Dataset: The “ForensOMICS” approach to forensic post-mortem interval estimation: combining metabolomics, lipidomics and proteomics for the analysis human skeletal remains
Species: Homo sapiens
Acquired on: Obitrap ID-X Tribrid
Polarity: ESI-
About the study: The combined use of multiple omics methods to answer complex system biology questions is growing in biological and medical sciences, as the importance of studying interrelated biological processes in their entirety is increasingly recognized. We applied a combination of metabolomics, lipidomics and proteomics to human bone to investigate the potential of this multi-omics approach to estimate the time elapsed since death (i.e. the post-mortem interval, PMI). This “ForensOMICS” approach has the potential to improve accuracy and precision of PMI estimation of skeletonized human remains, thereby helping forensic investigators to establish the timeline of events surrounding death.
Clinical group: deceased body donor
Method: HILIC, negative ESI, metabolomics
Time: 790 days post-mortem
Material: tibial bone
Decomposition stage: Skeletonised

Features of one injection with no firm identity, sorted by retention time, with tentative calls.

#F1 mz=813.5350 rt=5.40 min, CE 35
strong (>30%): 112.985 [C2H2NaO4-] 183.110 [C7H16N2NaO2-] 262.126 320.317 355.169 381.156 456.122 465.658 502.102 571.885 610.648 685.527
medium (5-30%): 121.984 [C3HNNaO3-] 308.730
Best ion formula, uncertain: C41H79N2NaO10P-. This ion alone may not settle the call. Confidence 0.80.

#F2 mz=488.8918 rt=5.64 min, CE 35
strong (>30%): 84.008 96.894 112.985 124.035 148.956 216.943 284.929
Likely inorganic or metal-containing ion. Confidence 0.65. The spectrum may be mixed.

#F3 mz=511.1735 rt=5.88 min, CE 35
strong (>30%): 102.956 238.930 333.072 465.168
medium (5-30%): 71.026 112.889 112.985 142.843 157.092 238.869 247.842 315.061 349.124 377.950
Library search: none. Formula: undetermined. Mass differences fit CH2O2 to 465.168. The spectrum may be mixed.

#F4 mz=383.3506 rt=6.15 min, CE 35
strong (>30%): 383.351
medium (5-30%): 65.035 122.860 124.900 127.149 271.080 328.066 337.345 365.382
Best ion formula, uncertain: C24H47O3-. This scan alone may not settle the call.

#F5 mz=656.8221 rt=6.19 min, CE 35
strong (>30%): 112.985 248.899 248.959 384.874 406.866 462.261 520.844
Likely inorganic or metal-containing ion. Confidence 0.65. The spectrum may be mixed.

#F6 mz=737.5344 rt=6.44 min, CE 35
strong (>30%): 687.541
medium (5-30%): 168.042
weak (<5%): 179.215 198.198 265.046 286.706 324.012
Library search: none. Formula candidates: C39H78O10P- (88% of fragment height).

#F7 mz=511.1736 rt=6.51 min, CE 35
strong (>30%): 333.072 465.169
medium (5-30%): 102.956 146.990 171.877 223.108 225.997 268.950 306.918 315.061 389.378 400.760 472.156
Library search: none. Formula candidates: C27H31N2O4S2- (71% of fragment height). Mass differences fit CH2O2 to 465.169.

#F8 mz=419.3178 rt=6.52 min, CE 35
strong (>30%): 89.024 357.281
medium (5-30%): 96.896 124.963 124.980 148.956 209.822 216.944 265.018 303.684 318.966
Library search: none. Formula candidates: C26H43O4- (31% of fragment height).

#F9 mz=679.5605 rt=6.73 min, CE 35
strong (>30%): 311.258 [C19H35O3-] 367.295 [C21H39N2O3-] 679.561 [C40H75N2O6- precursor]
medium (5-30%): 120.094 131.082 [C5H11N2O2-] 323.305 [C20H39N2O-] 334.202 [C19H28NO4-] 339.886 357.024 364.090 467.084
Best ion formula, uncertain: C40H75N2O6-. Confidence 0.75.

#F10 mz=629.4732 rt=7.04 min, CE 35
strong (>30%): 279.231 629.474 [C37H66NaO6- precursor]
medium (5-30%): 78.067 85.006 224.193 281.248 299.258 [C18H35O3-] 319.102 439.172 523.129 534.164 561.489 588.833
Best ion formula, uncertain: C37H66NaO6-. This ion alone may not settle the call. Confidence 0.90.

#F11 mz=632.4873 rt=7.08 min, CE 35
strong (>30%): 586.482 [C37H64NO4- (loss of CH2O2)] 632.488 [C38H66NO6- precursor]
medium (5-30%): 99.016 124.008 151.079 166.811 174.127 [C12H16N-] 496.847
Best ion formula, uncertain: C38H66NO6-. Confidence 0.57.

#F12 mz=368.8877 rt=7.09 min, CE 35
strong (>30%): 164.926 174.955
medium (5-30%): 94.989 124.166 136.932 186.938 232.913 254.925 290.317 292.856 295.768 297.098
Likely inorganic or metal-containing ion. Confidence 0.80. The spectrum may be mixed.

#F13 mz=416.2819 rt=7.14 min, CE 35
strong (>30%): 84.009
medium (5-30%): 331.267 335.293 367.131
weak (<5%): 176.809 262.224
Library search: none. Formula candidates: C22H42NO4S- (69% of fragment height).

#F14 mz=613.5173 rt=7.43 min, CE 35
strong (>30%): 281.247 [C18H33O2-] 331.263 [C22H35O2-] 613.517 [C40H69O4- precursor]
medium (5-30%): 103.922 107.108 119.020 291.056 299.258 [C18H35O3-] 303.917 517.768
Best ion formula, uncertain: C40H69O4-. This scan alone may not settle the call. Confidence 0.69.

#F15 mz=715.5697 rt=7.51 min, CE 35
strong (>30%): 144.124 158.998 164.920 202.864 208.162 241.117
Best ion formula, uncertain: C40H80N2O6P-. This ion alone may not settle the call. Some main peaks are unassigned, so the spectrum may be mixed.

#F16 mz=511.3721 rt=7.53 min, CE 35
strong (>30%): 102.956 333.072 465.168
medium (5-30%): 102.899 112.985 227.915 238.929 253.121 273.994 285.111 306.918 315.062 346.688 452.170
Best ion formula, uncertain: C31H52NaO4-. This ion alone may not settle the call. Some main peaks are unassigned, so the spectrum may be mixed.

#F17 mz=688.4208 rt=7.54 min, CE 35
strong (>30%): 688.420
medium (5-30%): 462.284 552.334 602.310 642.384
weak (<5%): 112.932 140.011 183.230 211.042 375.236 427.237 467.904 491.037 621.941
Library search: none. Formula candidates: C42H58NO7- (73% of fragment height).

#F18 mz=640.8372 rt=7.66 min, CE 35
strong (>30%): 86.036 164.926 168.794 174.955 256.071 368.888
Likely inorganic or metal-containing ion. Confidence 0.80. The spectrum may be mixed.

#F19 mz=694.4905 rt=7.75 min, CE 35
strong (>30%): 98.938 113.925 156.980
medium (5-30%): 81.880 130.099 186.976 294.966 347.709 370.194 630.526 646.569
Best ion formula, uncertain: C37H67F3NO7-. This ion alone may not settle the call. Some main peaks are unassigned, so the spectrum may be mixed.

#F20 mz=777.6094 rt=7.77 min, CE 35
strong (>30%): 717.588 [C40H82N2O6P- (loss of C2H4O2)]
medium (5-30%): 168.042 [C4H11NO4P-]
weak (<5%): 610.007 766.669
Best ion formula, uncertain: C42H86N2O8P-. Confidence 0.77.

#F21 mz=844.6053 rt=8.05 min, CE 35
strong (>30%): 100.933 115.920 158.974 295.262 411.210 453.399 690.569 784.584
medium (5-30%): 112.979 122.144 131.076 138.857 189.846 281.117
Best ion formula, uncertain: C46H87NO10P-. The spectrum may be mixed.

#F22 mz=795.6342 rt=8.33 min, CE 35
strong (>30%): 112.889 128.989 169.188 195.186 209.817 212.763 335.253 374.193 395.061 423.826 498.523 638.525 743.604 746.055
Best ion formula, uncertain: C46H88N2O6P-. This ion alone may not settle the call. The spectrum may be mixed.

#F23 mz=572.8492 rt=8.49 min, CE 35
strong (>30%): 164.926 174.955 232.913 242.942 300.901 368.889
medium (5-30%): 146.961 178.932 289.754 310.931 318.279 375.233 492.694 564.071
Likely inorganic or metal-containing ion. Confidence 0.80.

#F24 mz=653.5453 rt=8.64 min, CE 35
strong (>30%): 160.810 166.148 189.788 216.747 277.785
Likely inorganic or metal-containing ion. Confidence 0.65.

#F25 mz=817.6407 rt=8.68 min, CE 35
strong (>30%): 757.619 [C43H86N2O6P- (loss of C2H4O2)]
medium (5-30%): 168.042 [C4H11NO4P-]
weak (<5%): 252.101 817.640 [C45H90N2O8P- precursor]
Likely the lipid PE-Cer 41:1;O2 (C43H87N2O6P, [M+CH3COO]-). Confidence 0.72.

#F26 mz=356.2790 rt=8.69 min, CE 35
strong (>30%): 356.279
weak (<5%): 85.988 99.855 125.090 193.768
Best ion formula, uncertain: C20H38NO4-. May be an in-source fragment.

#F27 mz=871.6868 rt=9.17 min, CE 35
strong (>30%): 812.670
medium (5-30%): 168.042 [C4H11NO4P-]
weak (<5%): 107.032 107.037 107.950 131.930 160.869 811.673
Tentatively the lipid SM 42:2;O2 (C47H93N2O6P, [M+CH3COO]-). Confidence 0.57.

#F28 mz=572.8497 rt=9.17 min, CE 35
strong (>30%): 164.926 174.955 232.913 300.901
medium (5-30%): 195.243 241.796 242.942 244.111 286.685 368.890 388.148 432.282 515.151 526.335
Likely inorganic or metal-containing ion. Confidence 0.80.

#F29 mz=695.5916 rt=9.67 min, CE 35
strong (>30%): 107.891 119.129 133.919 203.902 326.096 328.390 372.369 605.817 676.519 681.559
Likely inorganic or metal-containing ion. Confidence 0.65.
